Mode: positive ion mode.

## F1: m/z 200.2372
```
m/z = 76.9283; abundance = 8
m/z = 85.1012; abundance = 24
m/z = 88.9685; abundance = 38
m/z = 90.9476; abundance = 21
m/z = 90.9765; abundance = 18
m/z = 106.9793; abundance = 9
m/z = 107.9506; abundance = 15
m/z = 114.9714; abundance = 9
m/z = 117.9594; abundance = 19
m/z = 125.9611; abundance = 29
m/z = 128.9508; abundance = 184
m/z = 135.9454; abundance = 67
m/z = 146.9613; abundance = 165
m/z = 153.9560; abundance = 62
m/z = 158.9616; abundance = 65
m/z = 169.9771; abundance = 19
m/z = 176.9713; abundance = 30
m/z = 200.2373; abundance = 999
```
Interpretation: Ion formula probably C13H30N+. The call may need more than this one scan. Eluted at 9.1 min.

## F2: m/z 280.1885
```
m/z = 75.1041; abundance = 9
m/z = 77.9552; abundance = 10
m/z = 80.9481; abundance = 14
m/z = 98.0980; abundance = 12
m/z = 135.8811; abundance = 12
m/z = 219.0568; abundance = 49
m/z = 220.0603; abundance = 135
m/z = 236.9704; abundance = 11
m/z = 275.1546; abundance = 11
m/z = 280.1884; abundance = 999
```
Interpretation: The ion is C14H27NNaO3+. This ion alone may not settle the call. Eluted at 9.1 min.

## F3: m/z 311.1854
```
m/z = 111.0442; abundance = 42; annotation = C6H7O2+
m/z = 153.0548; abundance = 85; annotation = C8H9O3+
m/z = 181.0498; abundance = 43; annotation = C9H9O4+
m/z = 191.1063; abundance = 55; annotation = C12H15O2+
m/z = 209.1173; abundance = 999; annotation = C12H17O3+
m/z = 237.1123; abundance = 735; annotation = C13H17O4+
m/z = 255.1226; abundance = 112; annotation = C13H19O5+
m/z = 293.1760; abundance = 53; annotation = C17H25O4+
m/z = 311.1852; abundance = 42; annotation = precursor
```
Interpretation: Ion C17H27O5+, likely [M+H]+ of C17H26O5; structure open. Eluted at 9.2 min.

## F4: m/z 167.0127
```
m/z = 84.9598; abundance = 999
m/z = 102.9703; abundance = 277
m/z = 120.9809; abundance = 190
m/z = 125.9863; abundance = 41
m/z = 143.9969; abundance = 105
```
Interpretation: Likely inorganic or metal-containing ion. Eluted at 9.5 min.

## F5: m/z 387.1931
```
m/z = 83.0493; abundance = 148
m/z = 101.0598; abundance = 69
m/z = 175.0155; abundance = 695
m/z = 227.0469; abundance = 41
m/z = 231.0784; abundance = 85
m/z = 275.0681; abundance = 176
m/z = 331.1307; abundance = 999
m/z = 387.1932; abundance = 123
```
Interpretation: Mass differences fit C4H8 to 331.1307. Tentative formulas, best first: C19H32O6P+, score 0.60; C24H28NaO3+, score 0.10. If C19H32O6P+: peaks explained: 331.1307 C15H24O6P+, 275.0681 C11H16O6P+, 231.0784 C10H16O4P+, 227.0469 C10H12O4P+, 175.0155 C6H8O4P+, 101.0598 C5H9O2+, 83.0493 C5H7O+. Eluted at 9.6 min.

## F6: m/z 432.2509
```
m/z = 83.0492; abundance = 74; annotation = C5H7O+
m/z = 175.0156; abundance = 325; annotation = C6H8O4P+
m/z = 231.0787; abundance = 64; annotation = C10H16O4P+
m/z = 275.0680; abundance = 117; annotation = C11H16O6P+
m/z = 331.1307; abundance = 999; annotation = C15H24O6P+
m/z = 387.1932; abundance = 527; annotation = C19H32O6P+
```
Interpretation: Ion formula probably C21H39NO6P+. This ion alone may not settle the call. Eluted at 9.6 min.

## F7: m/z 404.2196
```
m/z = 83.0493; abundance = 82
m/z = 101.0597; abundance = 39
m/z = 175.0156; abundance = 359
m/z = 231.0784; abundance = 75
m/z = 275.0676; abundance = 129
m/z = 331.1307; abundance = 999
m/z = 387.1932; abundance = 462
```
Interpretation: Likely metal adduct ion. Eluted at 9.6 min.

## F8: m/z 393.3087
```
m/z = 126.0527; abundance = 440; annotation = C4H9NNaO2+
m/z = 149.0231; abundance = 40
m/z = 150.0264; abundance = 25
m/z = 241.8569; abundance = 17
m/z = 268.2638; abundance = 255; annotation = C17H34NO+
m/z = 290.2455; abundance = 391; annotation = C17H33NNaO+
m/z = 335.3036; abundance = 536; annotation = C19H40N2NaO+
m/z = 393.3088; abundance = 999; annotation = precursor
```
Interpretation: Likely Myristamidopropyl betaine, CCCCCCCCCCCCCC(=O)NCCC[N+](C)(C)CC(=O)[O-] or a close isomer (C21H42N2O3, [M+Na]+). Likely class: Carboxylic acids and derivatives. Eluted at 9.6 min.
Chance of each structure for C21H42N2O3 [M+Na]+: Myristamidopropyl betaine, CCCCCCCCCCCCCC(=O)NCCC[N+](C)(C)CC(=O)[O-]: 74%; other: 26%

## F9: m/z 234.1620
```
m/z = 81.0702; abundance = 112; annotation = C6H9+
m/z = 83.0857; abundance = 389; annotation = C6H11+
m/z = 93.0701; abundance = 71; annotation = C7H9+
m/z = 95.0856; abundance = 116; annotation = C7H11+
m/z = 97.0648; abundance = 116; annotation = C6H9O+
m/z = 97.1012; abundance = 308; annotation = C7H13+
m/z = 100.0759; abundance = 132; annotation = C5H10NO+
m/z = 107.0857; abundance = 135; annotation = C8H11+
m/z = 111.0804; abundance = 126; annotation = C7H11O+
m/z = 114.0915; abundance = 93; annotation = C6H12NO+
m/z = 121.1013; abundance = 134; annotation = C9H13+
m/z = 125.0964; abundance = 73; annotation = C8H13O+
m/z = 128.1072; abundance = 79; annotation = C7H14NO+
m/z = 135.1165; abundance = 58
m/z = 163.1483; abundance = 411
m/z = 181.1588; abundance = 168
m/z = 198.1853; abundance = 223; annotation = C12H24NO+
m/z = 234.1623; abundance = 999; annotation = precursor
```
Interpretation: Ion formula probably C12H25ClNO+. Eluted at 9.9 min.

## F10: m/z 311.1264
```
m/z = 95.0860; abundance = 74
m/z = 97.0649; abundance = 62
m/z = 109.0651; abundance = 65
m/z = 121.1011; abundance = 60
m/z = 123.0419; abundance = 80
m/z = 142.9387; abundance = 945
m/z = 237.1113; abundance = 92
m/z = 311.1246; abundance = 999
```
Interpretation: Small ions: 121.1011 C9H13+, 109.0651 C7H9O+, 97.0649 C6H9O+, 95.0860 C7H11+. Eluted at 10.0 min.

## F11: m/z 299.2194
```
m/z = 81.0700; abundance = 23; annotation = C6H9+
m/z = 83.0857; abundance = 23; annotation = C6H11+
m/z = 85.1013; abundance = 9; annotation = C6H13+
m/z = 95.0859; abundance = 30; annotation = C7H11+
m/z = 97.1012; abundance = 23; annotation = C7H13+
m/z = 107.0852; abundance = 14; annotation = C8H11+
m/z = 109.1011; abundance = 18; annotation = C8H13+
m/z = 111.1168; abundance = 9; annotation = C8H15+
m/z = 121.1014; abundance = 10; annotation = C9H13+
m/z = 123.1167; abundance = 13; annotation = C9H15+
m/z = 141.1275; abundance = 10; annotation = C9H17O+
m/z = 147.1171; abundance = 10; annotation = C11H15+
m/z = 155.1429; abundance = 10; annotation = C10H19O+
m/z = 253.1770; abundance = 14; annotation = C13H26NaO3+
m/z = 258.2795; abundance = 101
m/z = 263.2009; abundance = 12
m/z = 282.2802; abundance = 42
m/z = 299.2191; abundance = 999; annotation = precursor
```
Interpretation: Ion C15H32NaO4+, likely [M+Na]+ of C15H32O4; structure open. This ion alone may not settle the call. Eluted at 10.0 min.

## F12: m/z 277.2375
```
m/z = 85.1014; abundance = 239; annotation = C6H13+
m/z = 87.0443; abundance = 51; annotation = C4H7O2+
m/z = 89.0598; abundance = 999
m/z = 107.0702; abundance = 69; annotation = C4H11O3+
m/z = 133.0861; abundance = 183
m/z = 147.0442; abundance = 473
m/z = 151.0967; abundance = 273; annotation = C6H15O4+
m/z = 165.0548; abundance = 595
m/z = 203.1069; abundance = 106
m/z = 221.1176; abundance = 269
m/z = 259.1700; abundance = 45
```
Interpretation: [M+H]+ of C15H32O4; best candidate, uncertain: 2-[2-(2-nonoxyethoxy)ethoxy]ethanol, CCCCCCCCCOCCOCCOCCO. Likely class: Organooxygen compounds. Eluted at 10.0 min.
Chance of each structure for C15H32O4 [M+H]+: 2-[2-(2-nonoxyethoxy)ethoxy]ethanol, CCCCCCCCCOCCOCCOCCO: 62%; other: 38%

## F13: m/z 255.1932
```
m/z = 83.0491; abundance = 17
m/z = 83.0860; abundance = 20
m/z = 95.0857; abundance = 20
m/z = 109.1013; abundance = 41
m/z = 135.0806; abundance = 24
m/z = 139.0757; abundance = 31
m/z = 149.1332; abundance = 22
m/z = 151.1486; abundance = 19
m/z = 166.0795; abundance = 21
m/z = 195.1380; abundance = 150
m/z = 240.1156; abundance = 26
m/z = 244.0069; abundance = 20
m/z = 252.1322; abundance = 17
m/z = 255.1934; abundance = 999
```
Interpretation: The ion is C13H28NaO3+. This ion alone may not settle the call. Eluted at 10.0 min.

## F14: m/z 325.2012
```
m/z = 111.0443; abundance = 51; annotation = C6H7O2+
m/z = 153.0551; abundance = 75; annotation = C8H9O3+
m/z = 181.0501; abundance = 47; annotation = C9H9O4+
m/z = 191.1069; abundance = 50; annotation = C12H15O2+
m/z = 209.1174; abundance = 999; annotation = C12H17O3+
m/z = 219.1016; abundance = 30
m/z = 237.1124; abundance = 937; annotation = C13H17O4+
m/z = 269.1387; abundance = 218; annotation = C14H21O5+
m/z = 293.1751; abundance = 84; annotation = C17H25O4+
m/z = 325.2005; abundance = 42; annotation = precursor
```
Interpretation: Ion C18H29O5+, likely [M+H]+ of C18H28O5; structure open. Eluted at 10.1 min.

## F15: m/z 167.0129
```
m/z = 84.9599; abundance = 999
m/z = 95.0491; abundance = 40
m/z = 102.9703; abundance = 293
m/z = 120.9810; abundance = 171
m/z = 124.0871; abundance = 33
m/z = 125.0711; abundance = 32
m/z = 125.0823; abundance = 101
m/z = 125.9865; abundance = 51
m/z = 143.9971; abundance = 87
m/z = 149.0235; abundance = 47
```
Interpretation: Likely inorganic or metal-containing ion. Eluted at 10.2 min.

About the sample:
Source given for the study: environmental samples
Mass spectrometer: Q Exactive
Preparation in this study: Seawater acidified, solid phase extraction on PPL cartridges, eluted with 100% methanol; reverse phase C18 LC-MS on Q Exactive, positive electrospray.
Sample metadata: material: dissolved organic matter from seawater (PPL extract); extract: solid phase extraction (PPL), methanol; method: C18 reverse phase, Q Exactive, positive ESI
Study: Lab ETNP 2017 and 2018
